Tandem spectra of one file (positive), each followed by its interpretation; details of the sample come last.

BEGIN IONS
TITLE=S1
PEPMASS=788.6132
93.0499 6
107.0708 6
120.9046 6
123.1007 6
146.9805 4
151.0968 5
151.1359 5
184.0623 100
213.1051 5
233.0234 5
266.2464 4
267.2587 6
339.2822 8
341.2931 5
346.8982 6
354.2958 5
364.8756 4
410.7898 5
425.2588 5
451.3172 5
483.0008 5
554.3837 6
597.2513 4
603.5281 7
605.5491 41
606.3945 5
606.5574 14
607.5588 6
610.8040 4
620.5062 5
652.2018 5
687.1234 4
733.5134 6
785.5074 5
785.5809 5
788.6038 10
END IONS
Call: Ion formula probably C44H87NO8P+. This scan alone may not settle the call. Eluted at 10.0 min.

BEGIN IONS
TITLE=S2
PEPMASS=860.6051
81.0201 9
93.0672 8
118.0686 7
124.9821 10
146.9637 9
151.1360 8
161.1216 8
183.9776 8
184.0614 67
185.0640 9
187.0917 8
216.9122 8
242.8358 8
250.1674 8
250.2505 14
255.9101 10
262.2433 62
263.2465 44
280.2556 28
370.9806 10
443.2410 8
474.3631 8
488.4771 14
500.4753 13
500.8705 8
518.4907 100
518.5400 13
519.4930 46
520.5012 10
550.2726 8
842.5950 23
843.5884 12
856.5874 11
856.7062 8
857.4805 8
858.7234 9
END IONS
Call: Likely the lipid Hex2Cer 34:2;O2 (C46H85NO13, [M+H]+). Eluted at 9.7 min.

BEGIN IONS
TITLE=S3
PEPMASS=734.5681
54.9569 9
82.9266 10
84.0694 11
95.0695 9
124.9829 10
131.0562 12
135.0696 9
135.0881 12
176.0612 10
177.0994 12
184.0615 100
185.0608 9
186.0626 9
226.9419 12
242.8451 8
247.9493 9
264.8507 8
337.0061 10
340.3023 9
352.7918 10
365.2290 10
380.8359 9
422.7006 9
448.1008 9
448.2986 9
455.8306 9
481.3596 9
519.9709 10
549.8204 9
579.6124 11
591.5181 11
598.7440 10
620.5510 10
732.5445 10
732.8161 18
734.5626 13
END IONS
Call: Ion formula probably C40H81NO8P+. Eluted at 10.1 min.
Annotated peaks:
  734.5626 = C40H81NO8P+ (precursor)
  185.0608 = C12H9O2+
  184.0615 = C8H10NO4+

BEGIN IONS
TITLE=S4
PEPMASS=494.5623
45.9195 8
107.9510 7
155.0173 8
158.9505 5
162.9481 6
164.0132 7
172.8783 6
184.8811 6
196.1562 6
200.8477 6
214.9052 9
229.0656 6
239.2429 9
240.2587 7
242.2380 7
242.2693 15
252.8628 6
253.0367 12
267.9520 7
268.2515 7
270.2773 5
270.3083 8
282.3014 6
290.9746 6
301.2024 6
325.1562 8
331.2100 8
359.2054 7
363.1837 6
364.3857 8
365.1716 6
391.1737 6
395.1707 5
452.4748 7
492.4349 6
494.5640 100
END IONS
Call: Ion formula probably C34H72N+. This scan alone may not settle the call. Eluted at 10.6 min.

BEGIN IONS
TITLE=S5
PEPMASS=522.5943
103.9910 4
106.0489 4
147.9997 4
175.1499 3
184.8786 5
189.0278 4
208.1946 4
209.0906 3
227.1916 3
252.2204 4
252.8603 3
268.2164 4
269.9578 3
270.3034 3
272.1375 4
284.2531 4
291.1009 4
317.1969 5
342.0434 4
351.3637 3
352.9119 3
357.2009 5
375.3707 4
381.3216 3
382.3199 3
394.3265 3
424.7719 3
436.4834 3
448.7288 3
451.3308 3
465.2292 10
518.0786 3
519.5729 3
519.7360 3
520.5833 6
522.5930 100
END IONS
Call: Ion formula probably C36H76N+. This scan alone may not settle the call. Eluted at 9.8 min.

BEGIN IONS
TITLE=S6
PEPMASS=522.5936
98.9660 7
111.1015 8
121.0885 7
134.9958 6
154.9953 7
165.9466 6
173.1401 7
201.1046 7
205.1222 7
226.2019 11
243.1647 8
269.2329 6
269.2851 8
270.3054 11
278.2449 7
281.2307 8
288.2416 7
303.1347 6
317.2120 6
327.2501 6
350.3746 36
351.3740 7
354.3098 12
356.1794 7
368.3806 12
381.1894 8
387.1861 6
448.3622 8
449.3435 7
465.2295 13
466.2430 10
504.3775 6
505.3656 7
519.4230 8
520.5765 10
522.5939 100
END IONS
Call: Ion formula probably C36H76N+. This scan alone may not settle the call. Eluted at 9.4 min.

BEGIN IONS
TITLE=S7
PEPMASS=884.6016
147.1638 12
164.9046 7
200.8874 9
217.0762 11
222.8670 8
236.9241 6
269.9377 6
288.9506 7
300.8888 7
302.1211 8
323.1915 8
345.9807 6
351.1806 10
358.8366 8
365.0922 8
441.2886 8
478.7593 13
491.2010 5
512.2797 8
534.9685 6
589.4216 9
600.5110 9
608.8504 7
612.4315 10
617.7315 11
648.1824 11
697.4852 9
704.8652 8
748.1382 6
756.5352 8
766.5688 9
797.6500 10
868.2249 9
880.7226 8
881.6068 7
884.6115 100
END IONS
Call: The ion is C46H87NNaO13+. This ion alone may not settle the call. Eluted at 10.4 min.

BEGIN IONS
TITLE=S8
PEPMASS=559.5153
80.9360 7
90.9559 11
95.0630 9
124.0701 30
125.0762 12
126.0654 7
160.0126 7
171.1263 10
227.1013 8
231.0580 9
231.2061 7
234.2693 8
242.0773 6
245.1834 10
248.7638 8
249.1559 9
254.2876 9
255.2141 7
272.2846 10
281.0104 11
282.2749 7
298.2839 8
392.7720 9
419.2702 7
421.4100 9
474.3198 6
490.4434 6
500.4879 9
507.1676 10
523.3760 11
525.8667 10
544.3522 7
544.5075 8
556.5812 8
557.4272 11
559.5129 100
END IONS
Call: Ion formula probably C34H68N2NaO2+. This ion alone may not settle the call. Eluted at 10.5 min.

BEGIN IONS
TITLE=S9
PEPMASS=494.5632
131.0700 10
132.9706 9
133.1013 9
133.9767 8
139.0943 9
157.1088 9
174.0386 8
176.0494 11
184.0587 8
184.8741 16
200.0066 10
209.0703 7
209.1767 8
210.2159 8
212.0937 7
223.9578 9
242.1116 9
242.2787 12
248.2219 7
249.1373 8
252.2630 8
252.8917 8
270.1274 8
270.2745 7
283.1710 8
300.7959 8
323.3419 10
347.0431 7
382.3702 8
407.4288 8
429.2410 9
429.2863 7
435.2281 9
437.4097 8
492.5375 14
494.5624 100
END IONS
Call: Ion formula probably C34H72N+. This scan alone may not settle the call. Eluted at 10.0 min.

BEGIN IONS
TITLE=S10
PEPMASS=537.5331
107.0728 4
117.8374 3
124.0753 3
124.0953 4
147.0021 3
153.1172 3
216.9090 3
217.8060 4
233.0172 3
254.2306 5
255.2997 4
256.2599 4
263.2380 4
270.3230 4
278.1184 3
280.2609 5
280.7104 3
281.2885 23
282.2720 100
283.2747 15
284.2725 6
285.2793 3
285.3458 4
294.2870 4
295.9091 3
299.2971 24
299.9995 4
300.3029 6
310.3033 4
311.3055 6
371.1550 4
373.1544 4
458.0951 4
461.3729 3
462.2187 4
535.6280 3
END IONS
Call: Ion formula probably C34H69N2O2+. This scan alone may not settle the call. Some main peaks are unassigned, so the spectrum may be mixed. Eluted at 10.6 min.

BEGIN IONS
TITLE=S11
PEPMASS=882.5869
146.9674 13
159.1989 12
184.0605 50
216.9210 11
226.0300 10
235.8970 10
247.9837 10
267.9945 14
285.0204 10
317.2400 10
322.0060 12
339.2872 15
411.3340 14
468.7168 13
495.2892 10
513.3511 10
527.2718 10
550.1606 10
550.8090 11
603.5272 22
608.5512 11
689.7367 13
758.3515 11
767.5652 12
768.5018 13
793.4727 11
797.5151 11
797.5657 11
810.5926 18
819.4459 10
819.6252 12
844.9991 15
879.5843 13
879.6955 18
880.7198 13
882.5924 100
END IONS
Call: Ion formula probably C46H85NNaO13+. This ion alone may not settle the call. Eluted at 9.7 min.

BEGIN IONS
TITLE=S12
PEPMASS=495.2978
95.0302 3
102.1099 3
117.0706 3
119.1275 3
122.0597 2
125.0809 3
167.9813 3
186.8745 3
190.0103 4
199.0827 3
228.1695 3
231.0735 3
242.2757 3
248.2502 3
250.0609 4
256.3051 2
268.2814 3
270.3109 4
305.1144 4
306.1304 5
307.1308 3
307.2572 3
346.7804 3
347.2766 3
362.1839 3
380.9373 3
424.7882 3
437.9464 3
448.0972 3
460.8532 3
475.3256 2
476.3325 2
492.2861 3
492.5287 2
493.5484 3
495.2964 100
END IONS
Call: The ion is C29H45NaO3P+. This ion alone may not settle the call. Eluted at 9.7 min.

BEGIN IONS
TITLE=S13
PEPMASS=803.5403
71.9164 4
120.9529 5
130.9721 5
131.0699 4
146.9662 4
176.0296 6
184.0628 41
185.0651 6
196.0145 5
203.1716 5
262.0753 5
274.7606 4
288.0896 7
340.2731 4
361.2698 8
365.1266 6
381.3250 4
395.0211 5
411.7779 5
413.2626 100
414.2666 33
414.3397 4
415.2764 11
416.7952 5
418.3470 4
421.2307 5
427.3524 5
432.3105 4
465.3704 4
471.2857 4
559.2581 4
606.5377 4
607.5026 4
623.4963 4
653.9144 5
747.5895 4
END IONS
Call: The ion is C48H76NaO8+. Eluted at 9.8 min.

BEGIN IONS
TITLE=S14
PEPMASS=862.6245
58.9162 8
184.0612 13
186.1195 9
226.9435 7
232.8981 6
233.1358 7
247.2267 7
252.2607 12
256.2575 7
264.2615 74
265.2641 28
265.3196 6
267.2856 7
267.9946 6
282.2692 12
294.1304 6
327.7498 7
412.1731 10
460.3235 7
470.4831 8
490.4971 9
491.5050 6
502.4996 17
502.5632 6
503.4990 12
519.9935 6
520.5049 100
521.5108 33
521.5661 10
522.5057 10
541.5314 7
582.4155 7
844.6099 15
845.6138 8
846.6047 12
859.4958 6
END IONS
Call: Likely the lipid Hex2Cer 34:1;O2 (C46H87NO13, [M+H]+). Eluted at 10.4 min.

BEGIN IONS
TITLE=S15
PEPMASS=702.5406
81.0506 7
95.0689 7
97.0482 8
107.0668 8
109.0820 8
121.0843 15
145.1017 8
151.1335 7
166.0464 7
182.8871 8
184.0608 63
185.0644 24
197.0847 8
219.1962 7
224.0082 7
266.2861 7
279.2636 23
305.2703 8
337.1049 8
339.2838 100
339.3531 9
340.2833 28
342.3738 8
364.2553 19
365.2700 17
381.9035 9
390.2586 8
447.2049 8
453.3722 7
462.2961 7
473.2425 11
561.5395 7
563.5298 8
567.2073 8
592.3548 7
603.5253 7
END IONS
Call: Ion formula probably C39H77NO7P+. This scan alone may not settle the call. Eluted at 9.3 min.

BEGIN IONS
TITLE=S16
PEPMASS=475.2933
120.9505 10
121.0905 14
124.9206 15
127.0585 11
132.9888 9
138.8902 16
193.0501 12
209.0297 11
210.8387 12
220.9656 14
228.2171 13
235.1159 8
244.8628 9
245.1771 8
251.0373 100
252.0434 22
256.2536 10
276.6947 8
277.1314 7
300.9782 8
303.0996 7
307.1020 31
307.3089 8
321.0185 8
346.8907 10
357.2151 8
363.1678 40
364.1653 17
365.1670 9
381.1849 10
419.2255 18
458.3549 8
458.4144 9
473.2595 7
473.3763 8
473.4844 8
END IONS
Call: Ion formula probably C28H44O4P+. This scan alone may not settle the call. Some main peaks are unassigned, so the spectrum may be mixed. Eluted at 10.5 min.

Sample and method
Sample origin: Homo sapiens
Acquired on: maXis
Method: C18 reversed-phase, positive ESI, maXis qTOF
Material: sputum
Title: Cross Sectional CF Sputum Samples
MassIVE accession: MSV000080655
